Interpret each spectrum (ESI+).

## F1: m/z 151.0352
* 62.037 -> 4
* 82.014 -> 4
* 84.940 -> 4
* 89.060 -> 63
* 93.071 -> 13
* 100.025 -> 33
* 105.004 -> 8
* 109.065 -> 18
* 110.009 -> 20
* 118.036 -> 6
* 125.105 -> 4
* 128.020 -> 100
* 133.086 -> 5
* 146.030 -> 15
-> Reads as magnesium adduct ion (MgC5H7N2O2+). Confidence 0.60. It comes off at 2.0 min.

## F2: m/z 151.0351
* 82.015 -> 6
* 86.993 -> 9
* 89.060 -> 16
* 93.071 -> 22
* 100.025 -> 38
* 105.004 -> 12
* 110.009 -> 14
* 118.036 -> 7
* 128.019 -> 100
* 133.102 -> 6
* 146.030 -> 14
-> Reads as magnesium adduct ion (MgC5H7N2O2+). Confidence 0.79. It comes off at 1.5 min.

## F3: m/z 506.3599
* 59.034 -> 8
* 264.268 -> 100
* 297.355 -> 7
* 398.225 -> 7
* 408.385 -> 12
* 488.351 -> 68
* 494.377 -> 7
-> The ion is C26H53NO6P+. This scan alone may not settle the call. It comes off at 1.8 min.

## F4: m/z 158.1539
* 56.005 -> 2
* 57.071 -> 3 <C4H9+>
* 64.895 -> 2
* 70.066 -> 24 <C4H8N+ loss of C5H12O>
* 72.082 -> 41 <C4H10N+ loss of C5H10O>
* 73.034 -> 9
* 84.081 -> 42 <C5H10N+ loss of C4H10O>
* 86.097 -> 2 <C5H12N+ loss of C4H8O>
* 89.108 -> 49
* 98.097 -> 13 <C6H12N+ loss of C3H8O>
* 102.092 -> 27 <C5H12NO+ loss of C4H8>
* 115.123 -> 10
* 158.154 -> 100 <precursor>
-> Likely formula C9H19NO ([M+H]+, ion C9H20NO+). Confidence 0.70. It comes off at 2.0 min.
Ranked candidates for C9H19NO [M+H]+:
- 2,2,6,6-Tetramethyl-4-piperidinol, CC1(C)CC(O)CC(C)(C)N1 0.42
- other 0.58

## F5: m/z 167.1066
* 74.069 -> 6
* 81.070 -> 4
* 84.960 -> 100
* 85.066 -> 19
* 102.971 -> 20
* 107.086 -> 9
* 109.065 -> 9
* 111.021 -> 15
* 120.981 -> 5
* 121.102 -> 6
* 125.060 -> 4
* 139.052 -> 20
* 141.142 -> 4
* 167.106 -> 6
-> Likely formula C10H14O2 ([M+H]+, ion C10H15O2+). Some main peaks are unassigned, so the spectrum may be mixed. It comes off at 1.4 min.

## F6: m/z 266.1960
* 59.050 -> 8 <C3H7O+>
* 72.082 -> 100 <C4H10N+>
* 72.952 -> 21
* 84.082 -> 12 <C5H10N+>
* 87.045 -> 7 <C4H7O2+>
* 115.076 -> 12 <C6H11O2+>
* 152.144 -> 46 <C10H18N+>
* 186.145 -> 8
* 195.186 -> 9
* 197.202 -> 7
* 219.985 -> 10
* 249.233 -> 39
* 256.003 -> 8
* 257.007 -> 13
-> Ion formula probably C12H28NO5+. Confidence 0.59. It comes off at 1.4 min.

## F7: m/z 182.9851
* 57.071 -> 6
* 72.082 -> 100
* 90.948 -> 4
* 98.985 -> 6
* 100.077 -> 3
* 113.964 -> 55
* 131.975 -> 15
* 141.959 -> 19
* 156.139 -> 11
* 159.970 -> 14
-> Reads as iron adduct ion (FeC5H7N2O2+). Confidence 0.82. It comes off at 2.0 min.

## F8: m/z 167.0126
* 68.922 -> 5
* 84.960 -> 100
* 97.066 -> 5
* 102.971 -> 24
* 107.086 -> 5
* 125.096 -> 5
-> Reads as calcium adduct ion (CaC5H7N2O2+). Confidence 0.54. It comes off at 1.5 min.

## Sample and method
Species: Mus musculus
Mass spectrometer: Q Exactive
Extract: chloroform lipid extract, 3x diluted
Method: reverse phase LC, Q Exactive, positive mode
Material: whole brain
Genotype: wild type
Dataset: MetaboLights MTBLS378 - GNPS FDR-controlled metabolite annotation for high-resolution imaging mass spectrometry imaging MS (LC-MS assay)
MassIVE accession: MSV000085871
